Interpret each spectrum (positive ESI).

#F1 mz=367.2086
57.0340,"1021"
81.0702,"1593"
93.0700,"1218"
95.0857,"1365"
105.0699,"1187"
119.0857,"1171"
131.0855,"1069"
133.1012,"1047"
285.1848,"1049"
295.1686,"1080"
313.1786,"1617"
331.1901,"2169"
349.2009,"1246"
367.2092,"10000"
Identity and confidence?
Tentative composition C18H32NaO6+. A better scan would help confirm this. Eluted at 4.1 min.
Annotated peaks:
m/z 57.0340 C3H5O+
m/z 81.0702 C6H9+
m/z 93.0700 C7H9+
m/z 95.0857 C7H11+
m/z 105.0699 C8H9+
m/z 119.0857 C9H11+
m/z 131.0855 C10H11+
m/z 133.1012 C10H13+
m/z 349.2009 C18H30NaO5+
m/z 367.2092 C18H32NaO6+ precursor

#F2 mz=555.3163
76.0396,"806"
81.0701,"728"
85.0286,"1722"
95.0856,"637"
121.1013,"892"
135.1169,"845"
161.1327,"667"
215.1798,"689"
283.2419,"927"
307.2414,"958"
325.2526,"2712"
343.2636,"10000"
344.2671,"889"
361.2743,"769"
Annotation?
[M+H]+ of C29H46O10; probably CC(CC(=O)O)C1CCC2C3C(O)CC4CC(OC5OC(C(=O)O)C(O)C(O)C5O)CCC4(C)C3CCC12C or a near isomer. Eluted at 4.1 min.
Chance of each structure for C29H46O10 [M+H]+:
CC(CC(=O)O)C1CCC2C3C(O)CC4CC(OC5OC(C(=O)O)C(O)C(O)C5O)CCC4(C)C3CCC12C 0.24
CC(CC(=O)OC1OC(C(=O)O)C(O)C(O)C1O)C1CCC2C3C(O)CC4CC(O)CCC4(C)C3CCC12C 0.04
CC(CC(=O)O)C1CCC2C3CCC4CC(OC5OC(C(=O)O)C(O)C(O)C5O)CCC4(C)C3CC(O)C12C (in silico) 0.03
none of these 0.69
Annotated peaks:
m/z 81.0701 C6H9+
m/z 85.0286 C4H5O2+
m/z 95.0856 C7H11+
m/z 121.1013 C9H13+
m/z 135.1169 C10H15+
m/z 161.1327 C12H17+
m/z 215.1798 C16H23+
m/z 283.2419 C21H31+
m/z 325.2526 C23H33O+
m/z 343.2636 C23H35O2+
m/z 361.2743 C23H37O3+

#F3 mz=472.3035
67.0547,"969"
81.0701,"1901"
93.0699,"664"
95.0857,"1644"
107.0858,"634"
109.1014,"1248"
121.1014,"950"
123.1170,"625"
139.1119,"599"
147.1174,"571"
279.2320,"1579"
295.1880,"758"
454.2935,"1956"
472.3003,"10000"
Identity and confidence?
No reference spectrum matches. Ranked ion formulas (unconfirmed): C26H43NNaO5+ (100% of fragment height); C23H42N3O7+ (100% of fragment height). Mass differences fit H2O to 454.2935. Fragments with one fitting formula: 147.1174 C11H15+, 139.1119 C9H15O+, 123.1170 C9H15+, 121.1014 C9H13+, 109.1014 C8H13+, 107.0858 C8H11+, 95.0857 C7H11+, 93.0699 C7H9+, 81.0701 C6H9+, 67.0547 C5H7+. Eluted at 4.1 min.

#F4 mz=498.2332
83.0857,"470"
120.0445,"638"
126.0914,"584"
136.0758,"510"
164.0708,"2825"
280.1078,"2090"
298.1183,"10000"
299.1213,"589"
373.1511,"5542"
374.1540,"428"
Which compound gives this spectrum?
Composition C22H37NNaO10+; not identified further. Another ion of the same compound would help confirm this. Much of the strong signal is not assigned to this ion. Eluted at 4.1 min.

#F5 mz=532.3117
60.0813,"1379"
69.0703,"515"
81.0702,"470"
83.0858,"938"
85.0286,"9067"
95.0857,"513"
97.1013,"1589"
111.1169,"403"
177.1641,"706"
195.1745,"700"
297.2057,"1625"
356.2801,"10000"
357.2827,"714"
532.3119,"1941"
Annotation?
Tentative composition C26H46NO10+. Eluted at 4.2 min.
Annotated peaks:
m/z 60.0813 C3H10N+
m/z 69.0703 C5H9+
m/z 81.0702 C6H9+
m/z 83.0858 C6H11+
m/z 85.0286 C4H5O2+
m/z 95.0857 C7H11+
m/z 97.1013 C7H13+
m/z 111.1169 C8H15+
m/z 177.1641 C13H21+
m/z 195.1745 C13H23O+
m/z 297.2057 C17H29O4+
m/z 356.2801 C20H38NO4+
m/z 532.3119 C26H46NO10+ precursor

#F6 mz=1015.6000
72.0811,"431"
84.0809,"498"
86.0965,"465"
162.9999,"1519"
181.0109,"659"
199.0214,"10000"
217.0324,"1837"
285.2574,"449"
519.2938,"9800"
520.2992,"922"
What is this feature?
C54H88NaO16+; most likely C27H44O8 as [2M+Na]+. No structure assigned. Class: Steroids and steroid derivatives. Another ion of the same compound would help confirm this. Eluted at 4.2 min.
Annotated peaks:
m/z 162.9999 C6H4NaO4+
m/z 181.0109 C6H6NaO5+
m/z 199.0214 C6H8NaO6+
m/z 217.0324 C6H10NaO7+
m/z 285.2574 C21H33+

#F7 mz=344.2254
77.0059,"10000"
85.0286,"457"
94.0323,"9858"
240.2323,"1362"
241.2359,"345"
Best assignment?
Tentative composition C18H34NO3S+. A better scan would help confirm this. Eluted at 4.2 min.
Annotated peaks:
m/z 77.0059 C2H5OS+
m/z 85.0286 C4H5O2+
m/z 94.0323 C2H8NOS+
m/z 240.2323 C15H30NO+

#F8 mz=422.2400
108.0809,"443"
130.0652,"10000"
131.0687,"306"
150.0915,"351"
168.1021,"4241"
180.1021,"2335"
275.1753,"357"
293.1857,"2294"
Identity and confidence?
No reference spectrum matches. Ranked ion formulas (unconfirmed): C20H40NO4S2+ (96% of fragment height). Fragments with one fitting formula: 130.0652 C9H8N+. Possible markers: 130.0652 (indole methylene). Eluted at 4.2 min.

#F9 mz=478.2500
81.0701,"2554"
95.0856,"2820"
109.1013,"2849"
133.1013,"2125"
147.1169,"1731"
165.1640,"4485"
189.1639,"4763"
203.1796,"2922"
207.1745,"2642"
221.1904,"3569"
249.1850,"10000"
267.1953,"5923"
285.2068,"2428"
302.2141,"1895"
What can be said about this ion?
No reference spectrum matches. Formula: undetermined. Fragments with one fitting formula: 165.1640 C12H21+, 147.1169 C11H15+, 133.1013 C10H13+, 109.1013 C8H13+, 95.0856 C7H11+, 81.0701 C6H9+. Eluted at 4.2 min.

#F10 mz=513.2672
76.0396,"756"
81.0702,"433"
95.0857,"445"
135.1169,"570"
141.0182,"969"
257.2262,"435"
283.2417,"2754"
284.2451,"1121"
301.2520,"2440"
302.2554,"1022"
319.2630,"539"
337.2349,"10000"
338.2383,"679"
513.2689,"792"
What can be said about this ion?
C24H42NaO10+; most likely C24H42O10 as [M+Na]+. No structure assigned. Class: Fatty Acyls. Another ion of the same compound would help confirm this. Eluted at 4.2 min.
Annotated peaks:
m/z 81.0702 C6H9+
m/z 95.0857 C7H11+
m/z 135.1169 C10H15+
m/z 141.0182 C6H5O4+
m/z 257.2262 C19H29+
m/z 283.2417 C21H31+
m/z 319.2630 C21H35O2+
m/z 337.2349 C18H34NaO4+
m/z 513.2689 C24H42NaO10+ precursor

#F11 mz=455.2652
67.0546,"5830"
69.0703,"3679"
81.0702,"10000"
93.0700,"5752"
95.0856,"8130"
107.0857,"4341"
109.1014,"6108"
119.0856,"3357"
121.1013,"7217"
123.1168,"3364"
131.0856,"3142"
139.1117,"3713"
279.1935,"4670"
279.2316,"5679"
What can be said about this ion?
Tentative composition C24H39O8+. Eluted at 4.3 min.
Annotated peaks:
m/z 67.0546 C5H7+
m/z 69.0703 C5H9+
m/z 81.0702 C6H9+
m/z 93.0700 C7H9+
m/z 95.0856 C7H11+
m/z 107.0857 C8H11+
m/z 109.1014 C8H13+
m/z 119.0856 C9H11+
m/z 121.1013 C9H13+
m/z 123.1168 C9H15+
m/z 131.0856 C10H11+
m/z 139.1117 C9H15O+
m/z 279.2316 C18H31O2+

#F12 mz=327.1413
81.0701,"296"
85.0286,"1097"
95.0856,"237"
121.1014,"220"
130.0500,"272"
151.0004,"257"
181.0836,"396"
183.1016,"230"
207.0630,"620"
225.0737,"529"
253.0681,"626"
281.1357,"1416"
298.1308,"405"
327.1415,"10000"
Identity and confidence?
C14H24NaO7+; most likely C14H24O7 as [M+Na]+. No structure assigned. Another ion of the same compound would help confirm this. Eluted at 4.3 min.
Annotated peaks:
m/z 81.0701 C6H9+
m/z 85.0286 C4H5O2+
m/z 95.0856 C7H11+
m/z 121.1014 C9H13+
m/z 151.0004 C5H4NaO4+
m/z 181.0836 C8H14NaO3+
m/z 183.1016 C10H15O3+
m/z 207.0630 C9H12NaO4+
m/z 225.0737 C9H14NaO5+
m/z 253.0681 C10H14NaO6+
m/z 281.1357 C13H22NaO5+
m/z 327.1415 C14H24NaO7+ precursor

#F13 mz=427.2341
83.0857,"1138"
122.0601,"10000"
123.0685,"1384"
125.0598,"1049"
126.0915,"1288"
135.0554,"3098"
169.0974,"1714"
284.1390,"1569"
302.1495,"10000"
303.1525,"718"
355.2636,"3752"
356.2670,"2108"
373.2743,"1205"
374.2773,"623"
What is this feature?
C23H31N4O4+; most likely C23H30N4O4 as [M+H]+. No structure assigned. Eluted at 4.3 min.
Annotated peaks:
m/z 83.0857 C6H11+
m/z 122.0601 C7H8NO+
m/z 123.0685 C7H9NO+•
m/z 125.0598 C7H9O2+
m/z 126.0915 C7H12NO+
m/z 135.0554 C7H7N2O+
m/z 169.0974 C8H13N2O2+
m/z 284.1390 C16H18N3O2+
m/z 302.1495 C16H20N3O3+

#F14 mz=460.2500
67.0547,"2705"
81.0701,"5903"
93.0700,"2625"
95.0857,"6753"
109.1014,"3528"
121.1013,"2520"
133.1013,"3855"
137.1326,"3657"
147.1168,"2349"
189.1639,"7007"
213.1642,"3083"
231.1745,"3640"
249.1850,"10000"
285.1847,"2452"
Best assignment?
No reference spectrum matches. Ranked ion formulas (unconfirmed): C29H34NO4+ (100% of fragment height). Fragments with one fitting formula: 147.1168 C11H15+, 137.1326 C10H17+, 133.1013 C10H13+, 121.1013 C9H13+, 109.1014 C8H13+, 95.0857 C7H11+, 93.0700 C7H9+, 81.0701 C6H9+, 67.0547 C5H7+. Eluted at 4.3 min.

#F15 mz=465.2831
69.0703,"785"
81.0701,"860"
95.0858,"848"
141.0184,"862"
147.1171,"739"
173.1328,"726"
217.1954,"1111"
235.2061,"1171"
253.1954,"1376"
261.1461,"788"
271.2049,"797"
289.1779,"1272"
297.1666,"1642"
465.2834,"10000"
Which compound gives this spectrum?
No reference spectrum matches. Ranked ion formulas (unconfirmed): C24H42NaO7+ (100% of fragment height). Fragments with one fitting formula: 173.1328 C13H17+, 147.1171 C11H15+, 95.0858 C7H11+, 81.0701 C6H9+, 69.0703 C5H9+. Eluted at 4.4 min.

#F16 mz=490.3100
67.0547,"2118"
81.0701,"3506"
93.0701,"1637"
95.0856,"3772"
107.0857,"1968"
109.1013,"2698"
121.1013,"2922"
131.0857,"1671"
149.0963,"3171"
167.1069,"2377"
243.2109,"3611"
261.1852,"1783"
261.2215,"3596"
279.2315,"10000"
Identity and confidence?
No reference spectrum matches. Formula: undetermined. Fragments with one fitting formula: 149.0963 C10H13O+, 131.0857 C10H11+, 121.1013 C9H13+, 109.1013 C8H13+, 107.0857 C8H11+, 95.0856 C7H11+, 93.0701 C7H9+, 81.0701 C6H9+, 67.0547 C5H7+. Eluted at 4.4 min.

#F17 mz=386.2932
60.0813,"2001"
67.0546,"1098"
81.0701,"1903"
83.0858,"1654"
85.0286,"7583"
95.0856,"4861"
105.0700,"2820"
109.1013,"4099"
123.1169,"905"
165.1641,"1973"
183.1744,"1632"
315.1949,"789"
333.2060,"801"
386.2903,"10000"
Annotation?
Tentative composition C21H40NO5+. Eluted at 4.4 min.
Annotated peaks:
m/z 60.0813 C3H10N+
m/z 67.0546 C5H7+
m/z 81.0701 C6H9+
m/z 83.0858 C6H11+
m/z 85.0286 C4H5O2+
m/z 95.0856 C7H11+
m/z 105.0700 C8H9+
m/z 109.1013 C8H13+
m/z 123.1169 C9H15+
m/z 165.1641 C12H21+
m/z 183.1744 C12H23O+
m/z 386.2903 C21H40NO5+ precursor

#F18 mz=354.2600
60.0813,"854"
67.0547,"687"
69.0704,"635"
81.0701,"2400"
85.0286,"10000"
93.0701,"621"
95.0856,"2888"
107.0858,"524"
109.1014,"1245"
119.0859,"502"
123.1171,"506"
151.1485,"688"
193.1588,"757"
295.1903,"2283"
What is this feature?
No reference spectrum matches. Formula: undetermined. Fragments with one fitting formula: 151.1485 C11H19+, 123.1171 C9H15+, 119.0859 C9H11+, 109.1014 C8H13+, 107.0858 C8H11+, 95.0856 C7H11+, 93.0701 C7H9+, 85.0286 C4H5O2+, 81.0701 C6H9+, 69.0704 C5H9+, 67.0547 C5H7+, 60.0813 C3H10N+. Possible markers: 85.0286 (the acylcarnitine marker). Eluted at 4.5 min.

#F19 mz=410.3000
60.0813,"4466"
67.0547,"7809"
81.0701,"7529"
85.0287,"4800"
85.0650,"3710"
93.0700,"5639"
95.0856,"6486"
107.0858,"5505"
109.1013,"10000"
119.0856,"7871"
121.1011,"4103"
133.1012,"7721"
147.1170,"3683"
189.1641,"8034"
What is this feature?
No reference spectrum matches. Ranked ion formulas (unconfirmed): C22H40N3O4+ (100% of fragment height). Fragments with one fitting formula: 147.1170 C11H15+, 133.1012 C10H13+, 121.1011 C9H13+, 119.0856 C9H11+, 109.1013 C8H13+, 107.0858 C8H11+, 95.0856 C7H11+, 93.0700 C7H9+, 85.0650 C5H9O+, 85.0287 C4H5O2+, 81.0701 C6H9+, 67.0547 C5H7+, 60.0813 C3H10N+. Possible markers: 85.0287 (the acylcarnitine marker). Eluted at 4.5 min.

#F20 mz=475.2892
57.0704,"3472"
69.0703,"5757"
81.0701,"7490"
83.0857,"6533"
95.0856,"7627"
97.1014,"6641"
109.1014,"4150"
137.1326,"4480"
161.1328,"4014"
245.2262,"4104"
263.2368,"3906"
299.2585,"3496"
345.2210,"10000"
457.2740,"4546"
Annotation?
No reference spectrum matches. Formula: undetermined. Mass differences fit C6H8O6 to 299.2585. Fragments with one fitting formula: 161.1328 C12H17+, 137.1326 C10H17+, 109.1014 C8H13+, 97.1014 C7H13+, 95.0856 C7H11+, 83.0857 C6H11+, 81.0701 C6H9+, 69.0703 C5H9+, 57.0704 C4H9+. Eluted at 4.5 min.

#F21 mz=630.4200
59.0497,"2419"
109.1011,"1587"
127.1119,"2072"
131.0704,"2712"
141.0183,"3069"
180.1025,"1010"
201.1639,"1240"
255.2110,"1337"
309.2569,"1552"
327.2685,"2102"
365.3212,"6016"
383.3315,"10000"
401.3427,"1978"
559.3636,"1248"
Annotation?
Tentative composition C33H60NO10+. Another ion of the same compound would help confirm this. Eluted at 4.5 min.
Annotated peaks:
m/z 59.0497 C3H7O+
m/z 109.1011 C8H13+
m/z 127.1119 C8H15O+
m/z 131.0704 C6H11O3+
m/z 141.0183 C6H5O4+
m/z 180.1025 C10H14NO2+
m/z 201.1639 C15H21+
m/z 255.2110 C19H27+
m/z 309.2569 C23H33+
m/z 327.2685 C23H35O+
m/z 401.3427 C27H45O2+
m/z 559.3636 C33H51O7+

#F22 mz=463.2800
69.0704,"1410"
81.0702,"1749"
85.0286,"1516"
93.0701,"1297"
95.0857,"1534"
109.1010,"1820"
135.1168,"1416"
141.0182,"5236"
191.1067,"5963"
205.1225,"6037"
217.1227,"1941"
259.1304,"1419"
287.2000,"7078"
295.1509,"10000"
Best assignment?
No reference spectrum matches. Formula: undetermined. Fragments with one fitting formula: 135.1168 C10H15+, 109.1010 C8H13+, 95.0857 C7H11+, 93.0701 C7H9+, 85.0286 C4H5O2+, 81.0702 C6H9+, 69.0704 C5H9+. Eluted at 4.5 min.

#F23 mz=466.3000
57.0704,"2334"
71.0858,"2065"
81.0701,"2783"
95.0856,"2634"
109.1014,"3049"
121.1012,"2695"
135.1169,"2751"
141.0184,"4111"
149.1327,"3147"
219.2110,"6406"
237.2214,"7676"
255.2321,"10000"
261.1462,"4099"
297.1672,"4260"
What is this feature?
C22H44NO9+; most likely C22H40O9 as [M+NH4]+. No structure assigned. Eluted at 4.6 min.
Annotated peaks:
m/z 57.0704 C4H9+
m/z 71.0858 C5H11+
m/z 81.0701 C6H9+
m/z 95.0856 C7H11+
m/z 109.1014 C8H13+
m/z 121.1012 C9H13+
m/z 135.1169 C10H15+
m/z 141.0184 C6H5O4+
m/z 149.1327 C11H17+
m/z 219.2110 C16H27+
m/z 237.2214 C16H29O+
m/z 255.2321 C16H31O2+

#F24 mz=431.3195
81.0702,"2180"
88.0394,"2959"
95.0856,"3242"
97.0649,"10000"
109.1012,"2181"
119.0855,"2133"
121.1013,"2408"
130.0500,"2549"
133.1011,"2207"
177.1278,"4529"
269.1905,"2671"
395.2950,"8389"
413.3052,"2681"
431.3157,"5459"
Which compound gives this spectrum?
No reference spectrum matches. Formula: undetermined. Fragments with one fitting formula: 133.1011 C10H13+, 130.0500 C5H8NO3+, 121.1013 C9H13+, 119.0855 C9H11+, 109.1012 C8H13+, 97.0649 C6H9O+, 95.0856 C7H11+, 88.0394 C3H6NO2+, 81.0702 C6H9+. Eluted at 4.6 min.

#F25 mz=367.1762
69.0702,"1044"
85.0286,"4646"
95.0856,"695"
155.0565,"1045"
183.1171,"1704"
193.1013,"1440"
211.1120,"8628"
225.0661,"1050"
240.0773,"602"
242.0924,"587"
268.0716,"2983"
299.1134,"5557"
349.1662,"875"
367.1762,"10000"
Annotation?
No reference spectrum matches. Ranked ion formulas (unconfirmed): C20H23N4O3+ (94% of fragment height). The first would be C20H22N4O3 as [M+H]+. If C20H23N4O3+: fragment formulas: 349.1662 C20H21N4O2+, 299.1134 C15H15N4O3+, 268.0716 C14H10N3O3+, 242.0924 C13H12N3O2+, 240.0773 C13H10N3O2+, 225.0661 C13H9N2O2+, 211.1120 C15H15O+, 193.1013 C15H13+, 183.1171 C14H15+, 155.0565 C5H7N4O2+, 95.0856 C7H11+, 85.0286 C4H5O2+, 69.0702 C5H9+. Mass differences fit H2O to 349.1662, C5H8 to 299.1134. Eluted at 4.6 min.

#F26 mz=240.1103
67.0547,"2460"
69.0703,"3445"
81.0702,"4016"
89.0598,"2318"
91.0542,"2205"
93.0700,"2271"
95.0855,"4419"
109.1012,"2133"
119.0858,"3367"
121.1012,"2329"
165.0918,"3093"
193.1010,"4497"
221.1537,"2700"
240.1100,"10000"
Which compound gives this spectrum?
Tentative composition C16H15O2+. The selected precursor is its M+1 isotope peak. Eluted at 4.7 min.

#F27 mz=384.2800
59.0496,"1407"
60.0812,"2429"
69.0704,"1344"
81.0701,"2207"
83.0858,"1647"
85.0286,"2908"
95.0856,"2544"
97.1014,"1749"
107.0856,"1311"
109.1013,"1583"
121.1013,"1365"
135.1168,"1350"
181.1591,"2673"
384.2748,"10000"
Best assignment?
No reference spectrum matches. Formula: undetermined. Fragments with one fitting formula: 135.1168 C10H15+, 121.1013 C9H13+, 109.1013 C8H13+, 107.0856 C8H11+, 97.1014 C7H13+, 95.0856 C7H11+, 85.0286 C4H5O2+, 83.0858 C6H11+, 81.0701 C6H9+, 69.0704 C5H9+, 60.0812 C3H10N+, 59.0496 C3H7O+. Possible markers: 85.0286 (the acylcarnitine marker). Eluted at 4.7 min.

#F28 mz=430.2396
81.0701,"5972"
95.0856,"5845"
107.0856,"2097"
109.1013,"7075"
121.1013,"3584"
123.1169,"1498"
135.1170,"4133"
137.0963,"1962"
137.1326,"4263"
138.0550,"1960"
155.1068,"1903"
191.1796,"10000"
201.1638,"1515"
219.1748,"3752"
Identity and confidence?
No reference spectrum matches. Ranked ion formulas (unconfirmed): C28H32NO3+ (100% of fragment height). Fragments with one fitting formula: 155.1068 C9H15O2+, 137.1326 C10H17+, 137.0963 C9H13O+, 135.1170 C10H15+, 123.1169 C9H15+, 121.1013 C9H13+, 109.1013 C8H13+, 107.0856 C8H11+, 95.0856 C7H11+, 81.0701 C6H9+. Eluted at 4.7 min.

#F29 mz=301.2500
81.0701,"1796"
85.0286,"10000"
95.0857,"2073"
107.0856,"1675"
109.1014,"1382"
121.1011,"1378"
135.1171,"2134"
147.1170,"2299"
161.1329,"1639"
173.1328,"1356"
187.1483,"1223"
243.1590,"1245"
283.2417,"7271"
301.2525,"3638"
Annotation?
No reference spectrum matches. Formula: undetermined. Fragments with one fitting formula: 135.1171 C10H15+, 121.1011 C9H13+, 109.1014 C8H13+, 107.0856 C8H11+, 95.0857 C7H11+, 85.0286 C4H5O2+, 81.0701 C6H9+. Eluted at 4.7 min.

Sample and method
Sample origin: Homo sapiens
Mass spectrometer: Q Exactive
Material: urine
Extract: methanol
Clinical group: healthy
Method: C18 positive ESI, Q Exactive
Project: Amerindians UrbanizationGradient
